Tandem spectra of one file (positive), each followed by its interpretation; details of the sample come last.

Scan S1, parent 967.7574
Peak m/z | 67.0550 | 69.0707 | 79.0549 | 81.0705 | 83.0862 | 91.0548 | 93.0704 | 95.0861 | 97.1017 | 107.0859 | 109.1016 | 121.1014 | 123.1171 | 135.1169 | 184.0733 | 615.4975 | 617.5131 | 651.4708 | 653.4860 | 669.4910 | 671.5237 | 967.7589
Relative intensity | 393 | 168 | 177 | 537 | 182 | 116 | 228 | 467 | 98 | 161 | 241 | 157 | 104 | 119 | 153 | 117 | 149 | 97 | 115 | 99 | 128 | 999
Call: Fragments with one fitting formula: 135.1169 C10H15+, 123.1171 C9H15+, 121.1014 C9H13+, 109.1016 C8H13+, 107.0859 C8H11+, 97.1017 C7H13+, 95.0861 C7H11+, 93.0704 C7H9+, 91.0548 C7H7+, 83.0862 C6H11+, 81.0705 C6H9+, 79.0549 C6H7+, 69.0707 C5H9+, 67.0550 C5H7+. Often a marker: 91.0548 (benzyl or tropylium); isomers are possible. Eluted at 659 s.

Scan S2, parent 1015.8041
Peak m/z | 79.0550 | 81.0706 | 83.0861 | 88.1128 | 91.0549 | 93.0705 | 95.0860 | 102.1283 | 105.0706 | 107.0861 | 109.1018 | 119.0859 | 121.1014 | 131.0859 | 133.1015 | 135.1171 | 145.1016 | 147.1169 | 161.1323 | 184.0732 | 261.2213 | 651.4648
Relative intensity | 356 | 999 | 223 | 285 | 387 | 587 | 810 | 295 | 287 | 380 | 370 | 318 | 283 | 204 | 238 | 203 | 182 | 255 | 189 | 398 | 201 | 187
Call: Fragments with one fitting formula: 147.1169 C11H15+, 145.1016 C11H13+, 135.1171 C10H15+, 133.1015 C10H13+, 131.0859 C10H11+, 121.1014 C9H13+, 119.0859 C9H11+, 109.1018 C8H13+, 107.0861 C8H11+, 105.0706 C8H9+, 102.1283 C6H16N+, 95.0860 C7H11+, 93.0705 C7H9+, 91.0549 C7H7+, 88.1128 C5H14N+, 83.0861 C6H11+, 81.0706 C6H9+, 79.0550 C6H7+. Often a marker: 91.0549 (benzyl or tropylium); isomers are possible. Eluted at 659 s.

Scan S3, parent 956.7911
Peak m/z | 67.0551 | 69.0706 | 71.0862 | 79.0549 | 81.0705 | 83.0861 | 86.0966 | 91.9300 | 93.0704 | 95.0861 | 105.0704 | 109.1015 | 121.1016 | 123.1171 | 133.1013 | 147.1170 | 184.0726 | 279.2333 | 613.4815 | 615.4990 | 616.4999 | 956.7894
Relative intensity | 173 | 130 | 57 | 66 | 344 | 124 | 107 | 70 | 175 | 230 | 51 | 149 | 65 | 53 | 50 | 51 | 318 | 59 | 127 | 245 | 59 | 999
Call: Fragments with one fitting formula: 147.1170 C11H15+, 133.1013 C10H13+, 123.1171 C9H15+, 121.1016 C9H13+, 109.1015 C8H13+, 105.0704 C8H9+, 95.0861 C7H11+, 93.0704 C7H9+, 86.0966 C5H12N+, 83.0861 C6H11+, 81.0705 C6H9+, 79.0549 C6H7+, 71.0862 C5H11+, 69.0706 C5H9+, 67.0551 C5H7+. Eluted at 659 s.

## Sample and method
Sample origin: Homo sapiens
Extract: chloroform/methanol (2:1)
Material: plasma
Study: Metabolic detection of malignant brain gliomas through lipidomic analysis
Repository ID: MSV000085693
